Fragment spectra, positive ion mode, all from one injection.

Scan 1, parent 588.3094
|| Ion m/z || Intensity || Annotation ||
|| 116.074 || 10 ||  ||
|| 183.140 || 19 || C11H19O2+ ||
|| 184.116 || 12 ||  ||
|| 185.119 || 10 ||  ||
|| 189.144 || 10 ||  ||
|| 199.109 || 42 || C9H15N2O3+ ||
|| 200.151 || 11 || C8H18N5O+ ||
|| 209.087 || 11 || C5H13N4O5+ ||
|| 211.146 || 23 ||  ||
|| 213.093 || 10 || C14H13O2+ ||
|| 217.134 || 30 || C13H17N2O+ ||
|| 226.131 || 10 ||  ||
|| 227.103 || 68 || C10H15N2O4+ ||
|| 228.115 || 16 || C13H14N3O+ ||
|| 229.123 || 35 || C15H17O2+ ||
|| 245.124 || 10 || C9H17N4O4+ ||
|| 246.137 || 13 || C12H16N5O+ ||
|| 247.135 || 19 || C15H19O3+ ||
|| 259.083 || 10 ||  ||
|| 263.148 || 34 ||  ||
|| 268.159 || 10 || C8H22N5O5+ ||
|| 282.243 || 11 || C17H32NO2+ ||
|| 324.242 || 11 ||  ||
|| 326.184 || 12 ||  ||
|| 329.011 || 12 ||  ||
|| 342.174 || 10 ||  ||
|| 344.184 || 100 ||  ||
|| 345.184 || 35 ||  ||
|| 346.179 || 12 ||  ||
|| 366.211 || 12 ||  ||
|| 369.164 || 12 || C17H25N2O7+ ||
|| 374.162 || 11 || C20H24NO6+ ||
|| 432.104 || 10 ||  ||
|| 439.289 || 16 ||  ||
|| 491.247 || 13 || C24H35N4O7+ (loss of C5H7NO) ||
|| 586.248 || 11 ||  ||
C29H42N5O8+; most likely C29H41N5O8 as [M+H]+. No structure assigned. This scan alone may not settle the call. Confidence 0.87. Eluted at 158 s.

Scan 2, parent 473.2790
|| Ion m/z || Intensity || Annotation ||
|| 70.066 || 14 || C4H8N+ ||
|| 120.080 || 4 ||  ||
|| 157.011 || 6 ||  ||
|| 158.067 || 4 ||  ||
|| 165.100 || 5 ||  ||
|| 179.043 || 4 || C8H7N2O3+ ||
|| 183.150 || 10 || C10H19N2O+ ||
|| 184.154 || 7 ||  ||
|| 197.134 || 4 ||  ||
|| 205.097 || 4 || C11H13N2O2+ ||
|| 211.092 || 4 ||  ||
|| 217.134 || 40 || C13H17N2O+ ||
|| 218.133 || 12 ||  ||
|| 226.160 || 4 ||  ||
|| 229.155 || 100 || C11H21N2O3+ ||
|| 230.158 || 9 ||  ||
|| 240.124 || 5 || C12H18NO4+ ||
|| 244.124 || 7 ||  ||
|| 245.133 || 11 || C19H17+ ||
|| 246.127 || 8 || C18H16N+ ||
|| 247.038 || 8 ||  ||
|| 249.127 || 4 ||  ||
|| 264.177 || 5 || C19H22N+ ||
|| 265.089 || 6 ||  ||
|| 273.067 || 4 ||  ||
|| 302.169 || 6 || C13H24N3O5+ ||
|| 304.167 || 4 || C16H22N3O3+ ||
|| 305.157 || 4 ||  ||
|| 341.133 || 5 ||  ||
|| 352.661 || 6 ||  ||
|| 364.112 || 4 ||  ||
|| 376.234 || 7 ||  ||
|| 385.133 || 6 ||  ||
|| 391.135 || 7 ||  ||
|| 410.970 || 4 ||  ||
|| 428.244 || 4 ||  ||
C25H37N4O5+; most likely C25H36N4O5 as [M+H]+. No structure assigned. This scan alone may not settle the call. Confidence 0.93. Eluted at 163 s.
Candidates for C25H36N4O5 [M+H]+, with the chance of each: CCC(C)C(NC(=O)C1CCCN1C(=O)C(Cc1ccccc1)NC(=O)C1CCCN1)C(=O)O (in silico): 0.17; CC(C)CC(NC(=O)C1CCCN1C(=O)C(Cc1ccccc1)NC(=O)C1CCCN1)C(=O)O (in silico): 0.03; something else: 0.80

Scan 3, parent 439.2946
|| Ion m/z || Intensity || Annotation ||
|| 70.067 || 15 || C4H8N+ ||
|| 84.080 || 8 || C5H10N+ ||
|| 86.096 || 9 || C5H12N+ ||
|| 98.059 || 13 || C5H8NO+ ||
|| 110.076 || 4 ||  ||
|| 116.069 || 16 ||  ||
|| 118.074 || 5 ||  ||
|| 120.086 || 7 ||  ||
|| 147.078 || 4 || C5H11N2O3+ ||
|| 167.154 || 10 || C10H19N2+ ||
|| 183.150 || 86 || C10H19N2O+ ||
|| 184.163 || 7 ||  ||
|| 195.111 || 4 ||  ||
|| 211.145 || 100 || C11H19N2O2+ ||
|| 212.153 || 7 ||  ||
|| 215.140 || 4 || C10H19N2O3+ ||
|| 218.123 || 5 ||  ||
|| 226.143 || 5 || C12H20NO3+ ||
|| 229.155 || 64 || C11H21N2O3+ ||
|| 230.159 || 10 ||  ||
|| 241.093 || 5 || C9H13N4O4+ ||
|| 289.015 || 4 ||  ||
|| 295.086 || 5 ||  ||
|| 306.210 || 5 ||  ||
|| 318.153 || 5 ||  ||
|| 324.225 || 8 || C17H30N3O3+ ||
|| 326.208 || 61 ||  ||
|| 327.220 || 7 ||  ||
|| 330.215 || 5 ||  ||
|| 339.194 || 6 ||  ||
|| 351.656 || 4 ||  ||
|| 367.379 || 6 ||  ||
|| 380.095 || 5 ||  ||
|| 389.246 || 5 ||  ||
|| 394.711 || 5 ||  ||
|| 408.184 || 4 ||  ||
C22H39N4O5+; most likely C22H38N4O5 as [M+H]+. No structure assigned. This scan alone may not settle the call. Confidence 0.80. Eluted at 165 s.

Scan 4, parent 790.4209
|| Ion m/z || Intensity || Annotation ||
|| 120.082 || 11 || C8H10N+ ||
|| 136.076 || 12 || C8H10NO+ ||
|| 155.082 || 9 || C7H11N2O2+ ||
|| 183.981 || 5 ||  ||
|| 206.139 || 4 ||  ||
|| 217.132 || 13 ||  ||
|| 220.114 || 4 ||  ||
|| 223.141 || 4 ||  ||
|| 229.155 || 70 || C11H21N2O3+ ||
|| 230.163 || 9 ||  ||
|| 233.126 || 22 ||  ||
|| 234.139 || 7 ||  ||
|| 239.069 || 6 ||  ||
|| 245.139 || 3 ||  ||
|| 252.141 || 4 ||  ||
|| 255.138 || 5 ||  ||
|| 261.122 || 36 ||  ||
|| 270.146 || 6 ||  ||
|| 285.152 || 4 ||  ||
|| 286.180 || 25 ||  ||
|| 326.184 || 3 ||  ||
|| 337.229 || 6 ||  ||
|| 383.226 || 100 ||  ||
|| 383.348 || 4 ||  ||
|| 384.232 || 18 ||  ||
|| 390.183 || 7 ||  ||
|| 399.201 || 6 ||  ||
|| 402.972 || 4 ||  ||
|| 408.189 || 12 ||  ||
|| 530.295 || 13 ||  ||
|| 531.343 || 5 ||  ||
|| 551.304 || 5 ||  ||
|| 558.210 || 4 ||  ||
|| 627.343 || 4 ||  ||
|| 774.395 || 3 ||  ||
|| 790.415 || 30 || C41H56N7O9+ precursor ||
C41H56N7O9+; most likely C41H55N7O9 as [M+H]+. No structure assigned. This scan alone may not settle the call. Confidence 0.80. Eluted at 176 s.
Candidates for C41H55N7O9 [M+H]+, with the chance of each: CCC(C)C(NC(=O)C1CCCN1C(=O)CNC(=O)C1CCCN1C(=O)C(Cc1ccccc1)NC(=O)C1CCCN1C(=O)C(N)Cc1ccc(O)cc1)C(=O)O: 0.44; something else: 0.56

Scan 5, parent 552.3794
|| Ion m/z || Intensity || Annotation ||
|| 86.098 || 5 || C5H12N+ ||
|| 129.104 || 6 || C6H13N2O+ ||
|| 140.150 || 5 ||  ||
|| 183.150 || 28 || C10H19N2O+ ||
|| 185.150 || 5 ||  ||
|| 188.102 || 5 || C7H14N3O3+ ||
|| 193.109 || 6 ||  ||
|| 211.144 || 33 || C11H19N2O2+ ||
|| 212.148 || 18 ||  ||
|| 214.103 || 5 || C5H16N3O6+ ||
|| 217.079 || 4 ||  ||
|| 229.155 || 100 || C11H21N2O3+ ||
|| 230.150 || 6 || C10H20N3O3+ ||
|| 231.123 || 5 ||  ||
|| 237.111 || 7 ||  ||
|| 244.131 || 5 ||  ||
|| 261.108 || 7 || C10H17N2O6+ ||
|| 267.148 || 5 ||  ||
|| 269.162 || 5 ||  ||
|| 297.082 || 6 || C11H13N4O6+ ||
|| 324.233 || 9 ||  ||
|| 325.245 || 8 ||  ||
|| 325.919 || 5 ||  ||
|| 326.126 || 5 ||  ||
|| 343.125 || 5 ||  ||
|| 348.673 || 5 ||  ||
|| 358.164 || 11 ||  ||
|| 365.296 || 7 || C25H37N2+ ||
|| 377.787 || 6 ||  ||
|| 390.164 || 6 ||  ||
|| 418.798 || 6 ||  ||
|| 421.281 || 5 ||  ||
|| 440.291 || 6 ||  ||
|| 446.047 || 5 ||  ||
|| 448.258 || 5 ||  ||
|| 552.383 || 10 ||  ||
Tentative composition C28H50N5O6+. Confidence 0.64. Eluted at 180 s.
Candidates for C28H49N5O6 [M+H]+, with the chance of each: CCC(C)C(N)C(=O)N1CCCC1C(=O)NC(C(=O)N1CCCC1C(=O)NC(C(=O)O)C(C)CC)C(C)CC (in silico): 0.20; something else: 0.80

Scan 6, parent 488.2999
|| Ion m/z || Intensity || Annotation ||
|| 145.167 || 9 ||  ||
|| 150.015 || 8 || C5H5NNaO3+ ||
|| 152.106 || 7 ||  ||
|| 164.069 || 7 ||  ||
|| 180.077 || 5 || C11H11NNa+ ||
|| 214.159 || 9 ||  ||
|| 217.089 || 8 ||  ||
|| 226.074 || 7 || C10H12NO5+ ||
|| 231.201 || 8 ||  ||
|| 232.132 || 7 ||  ||
|| 318.233 || 8 ||  ||
|| 319.246 || 13 ||  ||
|| 325.122 || 7 ||  ||
|| 410.825 || 6 ||  ||
|| 412.302 || 10 ||  ||
|| 413.261 || 6 ||  ||
|| 470.277 || 10 ||  ||
|| 471.270 || 8 || C26H40NaO6+ (loss of NH3) ||
|| 488.299 || 100 || C26H43NNaO6+ precursor ||
Tentatively glycocholic acid, CC(CCC(=O)NCC(=O)O)C1CCC2C3C(O)CC4CC(O)CCC4(C)C3CC(O)C12C or a related isomer (C26H43NO6, [M+Na]+). This scan alone may not settle the call. Confidence 0.60. Eluted at 214 s.

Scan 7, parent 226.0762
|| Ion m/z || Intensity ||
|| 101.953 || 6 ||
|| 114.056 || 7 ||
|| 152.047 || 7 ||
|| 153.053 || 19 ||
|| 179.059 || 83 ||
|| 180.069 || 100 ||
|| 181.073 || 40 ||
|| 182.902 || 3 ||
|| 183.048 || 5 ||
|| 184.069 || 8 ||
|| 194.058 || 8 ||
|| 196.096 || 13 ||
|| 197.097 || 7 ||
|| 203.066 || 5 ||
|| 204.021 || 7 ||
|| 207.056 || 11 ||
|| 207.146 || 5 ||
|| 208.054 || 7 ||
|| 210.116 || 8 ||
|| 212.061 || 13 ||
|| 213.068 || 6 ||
Probably not a sample metabolite as such: calcium adduct ion, CaC6H18O6+. This scan alone may not settle the call. Confidence 0.58. Eluted at 223 s.

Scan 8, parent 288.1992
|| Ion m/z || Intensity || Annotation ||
|| 108.085 || 7 ||  ||
|| 129.067 || 6 ||  ||
|| 130.066 || 5 || C9H8N+ ||
|| 145.075 || 7 ||  ||
|| 146.075 || 9 ||  ||
|| 155.982 || 7 ||  ||
|| 158.051 || 5 ||  ||
|| 159.068 || 38 ||  ||
|| 160.081 || 13 ||  ||
|| 162.059 || 7 ||  ||
|| 168.086 || 6 ||  ||
|| 172.078 || 23 ||  ||
|| 173.077 || 10 ||  ||
|| 182.101 || 6 ||  ||
|| 184.087 || 28 ||  ||
|| 185.086 || 17 ||  ||
|| 186.088 || 12 ||  ||
|| 190.083 || 7 ||  ||
|| 197.080 || 5 ||  ||
|| 198.092 || 6 ||  ||
|| 208.102 || 8 ||  ||
|| 210.102 || 6 ||  ||
|| 211.101 || 6 ||  ||
|| 213.115 || 6 ||  ||
|| 215.130 || 6 ||  ||
|| 227.994 || 7 ||  ||
|| 249.136 || 8 ||  ||
|| 270.186 || 100 || C18H24NO+ (loss of H2O) ||
|| 271.191 || 31 ||  ||
|| 272.187 || 7 ||  ||
|| 277.084 || 7 ||  ||
|| 286.178 || 5 ||  ||
|| 288.196 || 31 || C18H26NO2+ precursor ||
Tentative composition C18H26NO2+. This scan alone may not settle the call. Confidence 0.83. Eluted at 225 s.

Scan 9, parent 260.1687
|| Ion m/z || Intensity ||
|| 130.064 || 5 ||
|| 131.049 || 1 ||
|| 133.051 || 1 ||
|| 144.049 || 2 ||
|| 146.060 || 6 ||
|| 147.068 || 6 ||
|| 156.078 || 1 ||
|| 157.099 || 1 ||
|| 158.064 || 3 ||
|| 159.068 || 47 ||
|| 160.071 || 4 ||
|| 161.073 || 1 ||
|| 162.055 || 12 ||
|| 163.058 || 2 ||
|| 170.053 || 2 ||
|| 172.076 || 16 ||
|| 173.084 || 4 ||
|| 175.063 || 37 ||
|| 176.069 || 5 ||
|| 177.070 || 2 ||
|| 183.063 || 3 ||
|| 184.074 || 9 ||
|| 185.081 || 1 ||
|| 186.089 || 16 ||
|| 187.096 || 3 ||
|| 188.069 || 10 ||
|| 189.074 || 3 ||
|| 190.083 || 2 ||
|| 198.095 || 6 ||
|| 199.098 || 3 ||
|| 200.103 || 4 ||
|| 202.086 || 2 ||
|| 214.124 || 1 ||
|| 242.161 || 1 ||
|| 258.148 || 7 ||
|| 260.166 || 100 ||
Probably not a sample metabolite as such: calcium adduct ion, CaC15H26N+. Confidence 0.82. Eluted at 227 s.

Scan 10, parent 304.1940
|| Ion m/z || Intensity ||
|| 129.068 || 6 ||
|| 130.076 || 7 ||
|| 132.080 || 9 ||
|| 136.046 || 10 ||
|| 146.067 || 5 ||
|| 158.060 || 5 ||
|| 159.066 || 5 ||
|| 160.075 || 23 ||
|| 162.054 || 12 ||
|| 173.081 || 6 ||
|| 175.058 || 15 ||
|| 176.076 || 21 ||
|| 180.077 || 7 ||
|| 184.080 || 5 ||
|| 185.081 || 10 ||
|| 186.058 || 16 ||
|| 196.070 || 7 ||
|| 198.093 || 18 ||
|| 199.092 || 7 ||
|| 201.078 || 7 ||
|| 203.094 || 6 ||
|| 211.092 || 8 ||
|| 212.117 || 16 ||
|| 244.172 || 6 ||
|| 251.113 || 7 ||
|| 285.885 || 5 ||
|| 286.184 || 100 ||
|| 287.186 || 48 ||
Ion formula C18H26NO3+; adduct and structure open. This scan alone may not settle the call. Eluted at 234 s.

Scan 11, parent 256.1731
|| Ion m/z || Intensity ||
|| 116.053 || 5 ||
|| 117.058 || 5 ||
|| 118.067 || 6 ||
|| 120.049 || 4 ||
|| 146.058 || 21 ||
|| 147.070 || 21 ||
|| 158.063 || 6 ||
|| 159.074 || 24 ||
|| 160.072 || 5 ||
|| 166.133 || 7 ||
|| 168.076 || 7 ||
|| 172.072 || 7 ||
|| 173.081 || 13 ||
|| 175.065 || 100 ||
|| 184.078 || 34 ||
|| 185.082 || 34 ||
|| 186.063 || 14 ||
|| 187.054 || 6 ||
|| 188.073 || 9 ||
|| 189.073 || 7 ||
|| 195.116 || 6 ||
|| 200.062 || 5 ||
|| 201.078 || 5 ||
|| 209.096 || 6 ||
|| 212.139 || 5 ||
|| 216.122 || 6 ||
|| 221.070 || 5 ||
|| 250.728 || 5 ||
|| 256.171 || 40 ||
Probably not a sample metabolite as such: calcium adduct ion, CaC13H28O2+. Confidence 0.65. Eluted at 248 s.

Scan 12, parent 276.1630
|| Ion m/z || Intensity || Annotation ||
|| 70.066 || 3 ||  ||
|| 130.061 || 4 ||  ||
|| 133.051 || 4 ||  ||
|| 146.061 || 7 || C9H8NO+ ||
|| 147.073 || 9 ||  ||
|| 158.058 || 8 ||  ||
|| 159.070 || 42 ||  ||
|| 162.053 || 9 ||  ||
|| 163.058 || 4 ||  ||
|| 172.075 || 13 || C11H10NO+ ||
|| 173.079 || 14 ||  ||
|| 174.063 || 4 ||  ||
|| 175.063 || 100 ||  ||
|| 176.067 || 14 ||  ||
|| 177.070 || 3 ||  ||
|| 186.092 || 10 || C12H12NO+ (loss of C4H10O2) ||
|| 187.095 || 3 ||  ||
|| 188.071 || 12 || C11H10NO2+ (loss of C5H12O) ||
|| 188.968 || 3 ||  ||
|| 189.076 || 14 ||  ||
|| 191.059 || 5 ||  ||
|| 192.065 || 3 ||  ||
|| 202.092 || 8 ||  ||
|| 203.097 || 4 ||  ||
|| 203.912 || 4 ||  ||
|| 221.117 || 4 ||  ||
|| 230.116 || 3 ||  ||
|| 232.113 || 3 ||  ||
|| 242.159 || 3 ||  ||
|| 247.188 || 3 ||  ||
|| 249.972 || 3 ||  ||
|| 256.178 || 5 ||  ||
|| 260.141 || 4 ||  ||
|| 273.213 || 5 ||  ||
|| 274.183 || 76 ||  ||
|| 276.162 || 25 || C16H22NO3+ precursor ||
Tentative composition C16H22NO3+. This scan alone may not settle the call. Confidence 0.72. Eluted at 250 s.
Candidates, with the chance of each: 2-heptyl-1,3-dihydroxyquinolin-4-one, CCCCCCCc1c(O)c(=O)c2ccccc2n1O as [M+H]+: 0.09; 1-hydroxy-2-(7-hydroxyheptyl)quinolin-1-ium-4-ol, OCCCCCCCc1cc(O)c2ccccc2[n+]1O as [M+H]+: 0.07; 3-hydroxy-2-(7-hydroxyheptyl)-1H-quinolin-4-one, OCCCCCCCc1nc2ccccc2c(O)c1O as [M+H]+ (in silico): 0.07; something else: 0.77

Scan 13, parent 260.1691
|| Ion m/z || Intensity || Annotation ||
|| 133.058 || 2 ||  ||
|| 146.061 || 8 || C9H8NO+ ||
|| 147.071 || 9 ||  ||
|| 148.074 || 1 ||  ||
|| 174.055 || 2 || C10H8NO2+ (loss of C6H14) ||
|| 175.063 || 47 ||  ||
|| 176.065 || 5 ||  ||
|| 186.057 || 9 ||  ||
|| 187.059 || 1 ||  ||
|| 188.071 || 6 || C11H10NO2+ (loss of C5H12) ||
|| 189.079 || 4 ||  ||
|| 202.091 || 2 ||  ||
|| 258.147 || 6 ||  ||
|| 260.166 || 100 || C16H22NO2+ precursor ||
C16H22NO2+; most likely C16H21NO2 as [M+H]+. No structure assigned. Confidence 0.76. Eluted at 261 s.
Candidates for C16H21NO2 [M+H]+, with the chance of each: 2-heptyl-3-hydroxy-4(1H)-Quinolone, CCCCCCCc1nc2ccccc2c(O)c1O: 0.25; something else: 0.75

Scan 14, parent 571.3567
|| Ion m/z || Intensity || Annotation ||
|| 158.059 || 6 || C10H8NO+ ||
|| 171.057 || 5 ||  ||
|| 200.098 || 6 ||  ||
|| 226.121 || 5 || C15H16NO+ ||
|| 234.927 || 10 ||  ||
|| 260.162 || 6 || C16H22NO2+ ||
|| 270.177 || 10 ||  ||
|| 284.150 || 6 ||  ||
|| 286.177 || 100 || C18H24NO2+ ||
|| 287.201 || 6 || C19H27O2+ ||
|| 288.196 || 25 || C18H26NO2+ ||
|| 298.204 || 7 ||  ||
|| 300.199 || 6 ||  ||
|| 310.176 || 6 || C20H24NO2+ ||
|| 441.348 || 9 ||  ||
|| 569.333 || 6 ||  ||
Tentative composition C36H47N2O4+. Another ion of the same compound would help confirm this. Confidence 0.76. Eluted at 262 s.

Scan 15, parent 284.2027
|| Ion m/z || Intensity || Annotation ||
|| 115.053 || 3 ||  ||
|| 130.066 || 6 || C9H8N+ ||
|| 144.050 || 4 ||  ||
|| 146.062 || 13 || C9H8NO+ ||
|| 156.081 || 4 ||  ||
|| 158.062 || 22 ||  ||
|| 159.069 || 89 ||  ||
|| 160.073 || 11 ||  ||
|| 162.057 || 26 ||  ||
|| 166.069 || 4 ||  ||
|| 167.074 || 4 ||  ||
|| 170.059 || 6 || C11H8NO+ ||
|| 172.076 || 27 || C11H10NO+ ||
|| 173.078 || 3 ||  ||
|| 174.055 || 18 ||  ||
|| 175.063 || 22 ||  ||
|| 176.075 || 5 ||  ||
|| 180.077 || 4 ||  ||
|| 182.101 || 4 ||  ||
|| 183.070 || 23 ||  ||
|| 184.078 || 57 || C12H10NO+ ||
|| 185.084 || 23 ||  ||
|| 186.061 || 12 ||  ||
|| 187.070 || 3 ||  ||
|| 188.068 || 18 ||  ||
|| 197.090 || 6 ||  ||
|| 198.093 || 100 || C13H12NO+ (loss of C6H14) ||
|| 199.093 || 15 ||  ||
|| 199.873 || 4 ||  ||
|| 200.098 || 4 ||  ||
|| 202.088 || 10 ||  ||
|| 212.110 || 27 ||  ||
|| 213.115 || 5 ||  ||
|| 226.125 || 16 || C15H16NO+ (loss of C4H10) ||
|| 240.141 || 15 || C16H18NO+ (loss of C3H8) ||
|| 268.173 || 12 ||  ||
C19H26NO+; most likely C19H25NO as [M+H]+. No structure assigned. Confidence 0.75. Eluted at 263 s.

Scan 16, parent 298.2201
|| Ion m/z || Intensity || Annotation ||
|| 92.062 || 1 ||  ||
|| 103.063 || 1 ||  ||
|| 104.048 || 2 || C7H6N+ ||
|| 105.032 || 2 ||  ||
|| 130.063 || 2 || C9H8N+ ||
|| 144.063 || 2 ||  ||
|| 145.052 || 2 ||  ||
|| 146.077 || 2 ||  ||
|| 154.062 || 2 ||  ||
|| 158.064 || 3 ||  ||
|| 159.069 || 30 ||  ||
|| 160.075 || 13 ||  ||
|| 162.054 || 2 ||  ||
|| 169.087 || 2 ||  ||
|| 172.075 || 45 || C11H10NO+ ||
|| 173.081 || 15 ||  ||
|| 177.043 || 3 ||  ||
|| 183.059 || 2 ||  ||
|| 184.079 || 10 ||  ||
|| 185.080 || 5 ||  ||
|| 186.090 || 6 || C12H12NO+ ||
|| 192.021 || 2 ||  ||
|| 196.077 || 2 ||  ||
|| 198.088 || 6 ||  ||
|| 199.094 || 3 ||  ||
|| 200.107 || 2 || C13H14NO+ (loss of C7H14) ||
|| 202.113 || 1 ||  ||
|| 209.087 || 1 ||  ||
|| 210.093 || 7 ||  ||
|| 211.095 || 3 ||  ||
|| 212.103 || 2 ||  ||
|| 228.129 || 2 ||  ||
|| 240.134 || 2 ||  ||
|| 280.212 || 1 ||  ||
|| 296.202 || 11 ||  ||
|| 298.217 || 100 || C20H28NO+ precursor ||
Tentative composition C20H28NO+. This scan alone may not settle the call. Confidence 0.63. Eluted at 273 s.

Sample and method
Organism: Pseudomonas aeruginosa
Mass spectrometer: microTOF LC
Genotype: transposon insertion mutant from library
Strain: PA14
Extract: ethyl acetate/methanol
Title: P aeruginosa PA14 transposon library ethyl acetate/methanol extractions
